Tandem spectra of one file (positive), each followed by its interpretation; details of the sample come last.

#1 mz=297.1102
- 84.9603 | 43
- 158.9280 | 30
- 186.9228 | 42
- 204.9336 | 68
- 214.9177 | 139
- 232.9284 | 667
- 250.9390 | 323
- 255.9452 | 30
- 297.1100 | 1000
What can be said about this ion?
Composition C16H18NaO4+; not identified further. This ion alone may not settle the call. Much of the strong signal is not assigned to this ion. Retention 1057 s.

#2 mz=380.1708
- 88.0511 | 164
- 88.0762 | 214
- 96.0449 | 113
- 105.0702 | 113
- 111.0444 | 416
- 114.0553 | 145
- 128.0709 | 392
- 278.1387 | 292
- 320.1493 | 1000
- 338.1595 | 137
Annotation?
Tentative composition C19H26NO7+. Estimated probability 0.90. Retention 1049 s.
Peak formulas, by exact mass: 338.1595 C17H24NO6+ (loss of C2H2O); 320.1493 C17H22NO5+ (loss of C2H4O2); 278.1387 C15H20NO4+ (loss of C4H6O3); 128.0709 C6H10NO2+; 114.0553 C5H8NO2+; 111.0444 C6H7O2+; 105.0702 C8H9+; 96.0449 C5H6NO+; 88.0762 C4H10NO+

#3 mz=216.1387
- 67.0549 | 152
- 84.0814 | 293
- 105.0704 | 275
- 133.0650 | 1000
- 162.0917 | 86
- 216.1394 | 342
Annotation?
Likely formula C14H17NO ([M+H]+, ion C14H18NO+). Estimated probability 0.86. Retention 1060 s.
Peak formulas, by exact mass: 216.1394 C14H18NO+ precursor; 162.0917 C10H12NO+ (loss of C4H6); 133.0650 C9H9O+ (loss of C5H9N); 105.0704 C8H9+ (loss of C6H9NO); 84.0814 C5H10N+ (loss of C9H8O); 67.0549 C5H7+ (loss of C9H11NO)

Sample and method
Sample origin: Piper methysticum
Mass spectrometer: Q Exactive
Material: leaf
Strain: Issa
Title: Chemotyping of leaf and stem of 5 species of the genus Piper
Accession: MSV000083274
